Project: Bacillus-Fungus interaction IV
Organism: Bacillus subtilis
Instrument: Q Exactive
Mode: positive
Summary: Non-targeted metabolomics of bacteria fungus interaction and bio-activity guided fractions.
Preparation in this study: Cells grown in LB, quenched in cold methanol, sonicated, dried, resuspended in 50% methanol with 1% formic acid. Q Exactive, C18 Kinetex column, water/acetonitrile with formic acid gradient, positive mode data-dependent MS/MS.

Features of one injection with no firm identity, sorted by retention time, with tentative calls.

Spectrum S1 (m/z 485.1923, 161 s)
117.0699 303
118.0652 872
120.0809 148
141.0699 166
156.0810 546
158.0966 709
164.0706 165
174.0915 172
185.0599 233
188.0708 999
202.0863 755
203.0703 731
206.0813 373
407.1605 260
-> [M+H]+ of C25H28N2O8; a weak lead is CC(=O)OC(c1ccccc1)C(NC(=O)C1(N)CCC(O)(c2ccccc2)C1OC(C)=O)C(=O)O or something close to it. Likely class: Carboxylic acids and derivatives.
Structure candidates for C25H28N2O8 [M+H]+, most likely first: 38% CC(=O)OC(c1ccccc1)C(NC(=O)C1(N)CCC(O)(c2ccccc2)C1OC(C)=O)C(=O)O; 62% none of these
Annotated peaks: 117.0699: C9H9+; 118.0652: C8H8N+; 120.0809: C8H10N+; 141.0699: C11H9+; 156.0810: C11H10N+; 158.0966: C11H12N+; 164.0706: C9H10NO2+; 174.0915: C11H12NO+; 185.0599: C12H9O2+; 188.0708: C11H10NO2+; 202.0863: C12H12NO2+; 203.0703: C12H11O3+; 206.0813: C11H12NO3+; 407.1605: C23H23N2O5+ (C2H6O3 lost)

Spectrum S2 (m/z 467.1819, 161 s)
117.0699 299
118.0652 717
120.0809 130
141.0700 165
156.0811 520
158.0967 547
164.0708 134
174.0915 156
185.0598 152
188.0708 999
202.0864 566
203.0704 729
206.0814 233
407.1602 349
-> Ion C25H27N2O7+, likely [M+H]+ of C25H26N2O7; structure open.
Annotated peaks: 117.0699: C9H9+; 118.0652: C8H8N+; 120.0809: C8H10N+; 141.0700: C11H9+; 156.0811: C11H10N+; 158.0967: C11H12N+; 164.0708: C9H10NO2+; 174.0915: C11H12NO+; 185.0598: C12H9O2+; 188.0708: C11H10NO2+; 202.0864: C12H12NO2+; 203.0704: C12H11O3+; 206.0814: C11H12NO3+; 407.1602: C23H23N2O5+ (C2H4O2 lost)

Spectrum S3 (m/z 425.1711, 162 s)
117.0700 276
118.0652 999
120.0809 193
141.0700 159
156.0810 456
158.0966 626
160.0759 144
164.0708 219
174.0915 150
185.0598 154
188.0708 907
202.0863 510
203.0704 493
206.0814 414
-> Ion C23H25N2O6+, likely [M+H]+ of C23H24N2O6; structure open. Likely class: Carboxylic acids and derivatives.
Annotated peaks: 117.0700: C9H9+; 118.0652: C8H8N+; 120.0809: C8H10N+; 141.0700: C11H9+; 156.0810: C11H10N+; 158.0966: C11H12N+; 160.0759: C10H10NO+; 164.0708: C9H10NO2+; 174.0915: C11H12NO+; 185.0598: C12H9O2+; 188.0708: C11H10NO2+; 202.0863: C12H12NO2+; 203.0704: C12H11O3+; 206.0814: C11H12NO3+

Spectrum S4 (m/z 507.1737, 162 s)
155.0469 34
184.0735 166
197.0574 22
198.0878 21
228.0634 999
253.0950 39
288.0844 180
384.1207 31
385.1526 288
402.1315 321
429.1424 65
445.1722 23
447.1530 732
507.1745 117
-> Ion C25H28N2NaO8+, likely [M+Na]+ of C25H28N2O8; structure open.
Annotated peaks: 184.0735: C10H11NNaO+; 228.0634: C11H11NNaO3+; 288.0844: C13H15NNaO5+; 385.1526: C22H22N2NaO3+; 402.1315: C22H21NNaO5+; 429.1424: C23H22N2NaO5+ (C2H6O3 lost); 447.1530: C23H24N2NaO6+ (C2H4O2 lost); 507.1745: precursor

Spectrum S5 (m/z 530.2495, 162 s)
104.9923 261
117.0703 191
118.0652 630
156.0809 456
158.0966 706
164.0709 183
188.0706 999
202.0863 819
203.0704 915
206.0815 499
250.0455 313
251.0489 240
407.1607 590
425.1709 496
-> By mass alone: 158.0966 C11H12N+, 156.0809 C11H10N+, 118.0652 C8H8N+, 117.0703 C9H9+.

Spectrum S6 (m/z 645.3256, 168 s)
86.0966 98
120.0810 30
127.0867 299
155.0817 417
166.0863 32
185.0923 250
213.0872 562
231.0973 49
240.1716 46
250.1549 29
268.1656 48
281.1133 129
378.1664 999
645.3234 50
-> Ion formula probably C29H46N6NaO9+. Another ion of the same compound would help confirm this.
Annotated peaks: 86.0966: C5H12N+; 127.0867: C6H11N2O+; 155.0817: C7H11N2O2+; 185.0923: C8H13N2O3+; 213.0872: C9H13N2O4+; 268.1656: C13H22N3O3+; 645.3234: precursor

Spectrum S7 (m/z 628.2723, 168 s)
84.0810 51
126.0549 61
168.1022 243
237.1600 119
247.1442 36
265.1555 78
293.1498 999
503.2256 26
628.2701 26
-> By mass alone: 126.0549 C6H8NO2+, 84.0810 C5H10N+. Ranked ion formulas (unconfirmed): C28H42N3O13+ (score 0.23, explains 82%).

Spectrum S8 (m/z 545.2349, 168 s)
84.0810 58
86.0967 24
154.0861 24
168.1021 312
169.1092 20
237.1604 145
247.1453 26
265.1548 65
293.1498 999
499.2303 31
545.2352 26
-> Ranked ion formulas (unconfirmed): C24H37N2O12+ (score 0.69, explains 97%); C25H41N2O7S2+ (score 0.27, explains 97%). If right, neutral C24H36N2O12, [M+H]+. Assuming C24H37N2O12+: fragment formulas: 293.1498 C15H21N2O4+, 265.1548 C14H21N2O3+, 237.1604 C13H21N2O2+, 168.1021 C9H14NO2+, 84.0810 C5H10N+.

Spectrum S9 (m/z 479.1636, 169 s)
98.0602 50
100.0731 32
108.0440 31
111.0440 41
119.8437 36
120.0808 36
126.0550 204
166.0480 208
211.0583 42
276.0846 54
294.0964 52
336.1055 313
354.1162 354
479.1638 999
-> Neutral losses: C8H13NO5 to 276.0846. By mass alone: 126.0550 C6H8NO2+, 120.0808 C8H10N+, 111.0440 C6H7O2+, 98.0602 C5H8NO+. Ranked ion formulas (unconfirmed): C20H28N2NaO10+ (score 0.30, explains 78%).

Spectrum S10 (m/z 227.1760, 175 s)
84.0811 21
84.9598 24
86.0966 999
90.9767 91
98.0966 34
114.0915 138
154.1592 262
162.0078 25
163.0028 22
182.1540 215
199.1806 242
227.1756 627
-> [M+H]+ of C12H22N2O2; a weak lead is Cyclo(L-leucyl-leucyl), CC(C)CC1NC(=O)C(CC(C)C)NC1=O or something close to it.
Structure candidates for C12H22N2O2 [M+H]+, most likely first: 50% Cyclo(L-leucyl-leucyl), CC(C)CC1NC(=O)C(CC(C)C)NC1=O; 4% Cyclo-(Leu-Ile), CCC(C)C1N=C(O)C(CC(C)C)N=C1O; 46% none of these
Annotated peaks: 86.0966: C5H12N+; 114.0915: C6H12NO+; 154.1592: C10H20N+ (C2H3NO2 lost); 182.1540: C11H20NO+ (CH3NO lost); 199.1806: C11H23N2O+ (CO lost); 227.1756: precursor

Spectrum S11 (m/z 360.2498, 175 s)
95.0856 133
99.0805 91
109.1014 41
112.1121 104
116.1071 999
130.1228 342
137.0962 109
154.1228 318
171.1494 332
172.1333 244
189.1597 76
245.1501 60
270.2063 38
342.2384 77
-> Ion C17H34N3O5+, likely [M+H]+ of C17H33N3O5; structure open.
Annotated peaks: 95.0856: C7H11+; 99.0805: C6H11O+; 109.1014: C8H13+; 112.1121: C7H14N+; 116.1071: C6H14NO+; 130.1228: C7H16NO+; 137.0962: C9H13O+; 154.1228: C9H16NO+; 171.1494: C9H19N2O+; 172.1333: C9H18NO2+; 189.1597: C9H21N2O2+; 245.1501: C11H21N2O4+; 342.2384: C17H32N3O4+ (H2O lost)

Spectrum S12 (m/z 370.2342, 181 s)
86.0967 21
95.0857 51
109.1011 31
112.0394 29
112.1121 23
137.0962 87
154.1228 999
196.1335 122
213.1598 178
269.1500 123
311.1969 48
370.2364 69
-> Ion formula probably C18H32N3O5+.
Annotated peaks: 95.0857: C7H11+; 137.0962: C9H13O+; 154.1228: C9H16NO+; 196.1335: C11H18NO2+; 213.1598: C11H21N2O2+; 269.1500: C13H21N2O4+; 311.1969: C16H27N2O4+ (C2H5NO lost); 370.2364: precursor

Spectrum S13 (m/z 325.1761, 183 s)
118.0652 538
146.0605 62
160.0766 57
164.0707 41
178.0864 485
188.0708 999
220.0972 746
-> Ion formula probably C16H25N2O5+.
Structure candidates for C16H21NO5 [M+NH4]+, most likely first: 10% CCCC(=O)OC(c1ccccc1)C(NC(C)=O)C(=O)OC (in silico); 90% none of these
Annotated peaks: 118.0652: C8H8N+; 146.0605: C9H8NO+; 160.0766: C10H10NO+; 164.0707: C9H10NO2+; 178.0864: C10H12NO2+; 220.0972: C12H14NO3+

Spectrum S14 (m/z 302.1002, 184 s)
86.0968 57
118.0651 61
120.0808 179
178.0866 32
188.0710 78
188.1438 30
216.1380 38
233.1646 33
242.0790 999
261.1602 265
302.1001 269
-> Ion C14H17NNaO5+, likely [M+Na]+ of C14H17NO5; structure open.
Structure candidates for C14H17NO5 [M+Na]+, most likely first: 41% methyl (2R,3S)-2-acetamido-3-acetyloxy-3-phenylpropanoate, COC(=O)C(NC(C)=O)C(OC(C)=O)c1ccccc1; 6% methyl (2R,3S)-3-acetamido-2-acetyloxy-3-phenylpropanoate, COC(=O)C(OC(C)=O)C(NC(C)=O)c1ccccc1; 3% dimethyl (2R,3S)-2-acetamido-3-phenylbutanedioate, COC(=O)C(NC(C)=O)C(C(=O)OC)c1ccccc1; 3% methyl 3-(2-acetamidophenyl)-3-acetyloxypropanoate, COC(=O)CC(OC(C)=O)c1ccccc1NC(C)=O; 47% none of these
Annotated peaks: 86.0968: C5H12N+; 118.0651: C8H8N+; 120.0808: C8H10N+; 188.0710: C11H10NO2+; 242.0790: C12H13NNaO3+ (C2H4O2 lost); 302.1001: precursor

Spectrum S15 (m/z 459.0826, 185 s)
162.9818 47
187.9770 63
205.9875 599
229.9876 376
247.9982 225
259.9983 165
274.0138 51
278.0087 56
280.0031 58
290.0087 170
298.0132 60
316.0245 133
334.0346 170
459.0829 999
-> Ranked ion formulas (unconfirmed): C16H19N4O10S+ (score 0.10, explains 96%).

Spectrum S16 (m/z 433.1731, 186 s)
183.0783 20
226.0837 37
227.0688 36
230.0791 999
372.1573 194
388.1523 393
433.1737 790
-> Ion C23H26N2NaO5+, likely [M+Na]+ of C23H26N2O5; structure open. Likely class: Carboxylic acids and derivatives.
Structure candidates for C23H26N2O5 [M+Na]+, most likely first: 14% Quinaprilat, CC(NC(CCc1ccccc1)C(=O)O)C(=O)N1Cc2ccccc2CC1C(=O)O; 86% none of these
Annotated peaks: 230.0791: C11H13NNaO3+; 372.1573: C22H23NNaO3+ (CH3NO2 lost); 388.1523: C22H23NNaO4+ (CH3NO lost); 433.1737: precursor

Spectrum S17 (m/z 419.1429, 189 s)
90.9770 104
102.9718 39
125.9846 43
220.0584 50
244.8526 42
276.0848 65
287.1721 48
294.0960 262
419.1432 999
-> [M+Na]+ of C18H24N2O8; best candidate, uncertain: [C-]#[N+]C(C(=O)OCC(O)C(O)C(O)C(O)COC(=O)C([N+]#[C-])=C(C)C)=C(C)C.
Structure candidates for C18H24N2O8 [M+Na]+, most likely first: 65% [C-]#[N+]C(C(=O)OCC(O)C(O)C(O)C(O)COC(=O)C([N+]#[C-])=C(C)C)=C(C)C; 35% none of these
Annotated peaks: 220.0584: C9H11NNaO4+; 276.0848: C12H15NNaO5+; 287.1721: C15H24N2NaO2+; 294.0960: C12H17NNaO6+; 419.1432: precursor

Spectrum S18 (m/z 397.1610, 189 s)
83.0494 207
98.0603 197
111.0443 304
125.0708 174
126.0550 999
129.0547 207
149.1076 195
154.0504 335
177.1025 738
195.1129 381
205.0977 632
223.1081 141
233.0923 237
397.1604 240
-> [M+H]+ of C18H24N2O8; best candidate, uncertain: [C-]#[N+]C(C(=O)OCC(O)C(O)C(O)C(O)COC(=O)C([N+]#[C-])=C(C)C)=C(C)C. Another ion of the same compound would help confirm this.
Annotated peaks: 83.0494: C5H7O+; 98.0603: C5H8NO+; 111.0443: C6H7O2+; 125.0708: C6H9N2O+; 126.0550: C6H8NO2+; 129.0547: C6H9O3+; 149.1076: C9H13N2+; 154.0504: C7H8NO3+; 177.1025: C10H13N2O+; 195.1129: C10H15N2O2+; 205.0977: C11H13N2O2+; 223.1081: C11H15N2O3+; 233.0923: C12H13N2O3+; 397.1604: precursor

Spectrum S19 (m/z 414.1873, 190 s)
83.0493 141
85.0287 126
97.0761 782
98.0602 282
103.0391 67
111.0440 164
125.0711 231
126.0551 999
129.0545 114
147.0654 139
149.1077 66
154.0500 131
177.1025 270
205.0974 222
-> [M+NH4]+ of C18H24N2O8; best candidate, uncertain: [C-]#[N+]C(C(=O)OCC(O)C(O)C(O)C(O)COC(=O)C([N+]#[C-])=C(C)C)=C(C)C. Another ion of the same compound would help confirm this.
Annotated peaks: 83.0493: C5H7O+; 85.0287: C4H5O2+; 97.0761: C5H9N2+; 98.0602: C5H8NO+; 103.0391: C4H7O3+; 111.0440: C6H7O2+; 125.0711: C6H9N2O+; 126.0551: C6H8NO2+; 129.0545: C6H9O3+; 147.0654: C6H11O4+; 149.1077: C9H13N2+; 154.0500: C7H8NO3+; 177.1025: C10H13N2O+; 205.0974: C11H13N2O2+

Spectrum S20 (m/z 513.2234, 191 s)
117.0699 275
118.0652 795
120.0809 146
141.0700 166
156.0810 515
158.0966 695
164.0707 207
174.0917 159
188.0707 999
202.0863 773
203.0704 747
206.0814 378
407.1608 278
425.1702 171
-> Ion formula probably C27H33N2O8+.
Annotated peaks: 117.0699: C9H9+; 118.0652: C8H8N+; 120.0809: C8H10N+; 141.0700: C11H9+; 156.0810: C11H10N+; 158.0966: C11H12N+; 164.0707: C9H10NO2+; 174.0917: C11H12NO+; 188.0707: C11H10NO2+; 202.0863: C12H12NO2+; 203.0704: C12H11O3+; 206.0814: C11H12NO3+; 407.1608: C23H23N2O5+; 425.1702: C23H25N2O6+ (C4H8O2 lost)

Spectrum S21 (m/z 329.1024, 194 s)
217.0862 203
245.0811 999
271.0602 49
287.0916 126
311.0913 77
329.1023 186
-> Ion C18H17O6+, likely [M+H]+ of C18H16O6; structure open.
Annotated peaks: 217.0862: C13H13O3+; 245.0811: C14H13O4+ (C4H4O2 lost); 271.0602: C15H11O5+ (C3H6O lost); 287.0916: C16H15O5+ (C2H2O lost); 311.0913: C18H15O5+ (H2O lost); 329.1023: precursor

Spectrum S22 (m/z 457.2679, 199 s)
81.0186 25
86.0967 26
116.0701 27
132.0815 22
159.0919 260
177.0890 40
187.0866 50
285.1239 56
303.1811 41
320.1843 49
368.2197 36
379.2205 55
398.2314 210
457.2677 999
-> Neutral losses: C6H6 to 379.2205. By mass alone: 159.0919 C10H11N2+, 132.0815 C9H10N+, 116.0701 C5H10NO2+, 86.0967 C5H12N+.

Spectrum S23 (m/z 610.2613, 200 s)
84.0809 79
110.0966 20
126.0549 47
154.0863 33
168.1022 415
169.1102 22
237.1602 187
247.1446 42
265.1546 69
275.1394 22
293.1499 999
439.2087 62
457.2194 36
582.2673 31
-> By mass alone: 84.0809 C5H10N+. Ranked ion formulas (unconfirmed): C28H40N3O12+ (score 0.27, explains 97%).

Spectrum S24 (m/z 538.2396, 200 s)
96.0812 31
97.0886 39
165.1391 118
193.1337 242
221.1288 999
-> By mass alone: 165.1391 C10H17N2+. Ranked ion formulas (unconfirmed): C25H36N3O10+ (score 0.28, explains 81%).

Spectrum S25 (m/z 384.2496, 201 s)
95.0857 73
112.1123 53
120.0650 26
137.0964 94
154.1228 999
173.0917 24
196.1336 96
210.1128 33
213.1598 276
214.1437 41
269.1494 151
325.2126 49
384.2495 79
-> Ion C19H34N3O5+, likely [M+H]+ of C19H33N3O5; structure open.
Annotated peaks: 95.0857: C7H11+; 112.1123: C7H14N+; 137.0964: C9H13O+; 154.1228: C9H16NO+; 196.1336: C11H18NO2+; 213.1598: C11H21N2O2+; 214.1437: C11H20NO3+; 269.1494: C13H21N2O4+; 325.2126: C17H29N2O4+ (C2H5NO lost); 384.2495: precursor

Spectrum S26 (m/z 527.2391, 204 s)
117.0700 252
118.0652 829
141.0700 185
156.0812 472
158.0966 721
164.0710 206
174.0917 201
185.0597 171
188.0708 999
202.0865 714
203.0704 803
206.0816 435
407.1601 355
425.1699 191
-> By mass alone: 158.0966 C11H12N+, 156.0812 C11H10N+, 141.0700 C11H9+, 118.0652 C8H8N+, 117.0700 C9H9+. Ranked ion formulas (unconfirmed): C28H35N2O8+ (score 0.39, explains 100%).

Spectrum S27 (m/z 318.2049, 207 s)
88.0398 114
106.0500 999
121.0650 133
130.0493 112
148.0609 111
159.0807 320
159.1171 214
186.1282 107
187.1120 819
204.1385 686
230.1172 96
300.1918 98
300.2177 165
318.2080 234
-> Ion formula probably C19H28NO3+.
Annotated peaks: 88.0398: C3H6NO2+; 106.0500: C3H8NO3+; 121.0650: C8H9O+; 130.0493: C5H8NO3+; 159.0807: C11H11O+; 159.1171: C12H15+; 186.1282: C13H16N+; 187.1120: C13H15O+; 204.1385: C13H18NO+; 230.1172: C14H16NO2+ (C5H12O lost); 318.2080: precursor

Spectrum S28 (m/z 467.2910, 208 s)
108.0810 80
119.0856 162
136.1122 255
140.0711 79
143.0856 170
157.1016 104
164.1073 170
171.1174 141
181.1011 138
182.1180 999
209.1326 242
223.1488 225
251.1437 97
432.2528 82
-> Ion formula probably C28H39N2O4+.
Annotated peaks: 108.0810: C7H10N+; 119.0856: C9H11+; 136.1122: C9H14N+; 140.0711: C7H10NO2+; 143.0856: C11H11+; 157.1016: C12H13+; 164.1073: C10H14NO+; 171.1174: C13H15+; 181.1011: C14H13+; 182.1180: C10H16NO2+; 209.1326: C16H17+; 223.1488: C17H19+; 251.1437: C18H19O+; 432.2528: C28H34NO3+ (H2O + NH3 lost)

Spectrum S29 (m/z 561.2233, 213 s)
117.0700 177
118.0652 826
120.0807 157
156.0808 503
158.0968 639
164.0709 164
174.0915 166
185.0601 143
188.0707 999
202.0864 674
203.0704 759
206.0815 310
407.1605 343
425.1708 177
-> By mass alone: 158.0968 C11H12N+, 156.0808 C11H10N+, 120.0807 C8H10N+, 118.0652 C8H8N+, 117.0700 C9H9+. Ranked ion formulas (unconfirmed): C31H33N2O8+ (score 0.24, explains 100%).
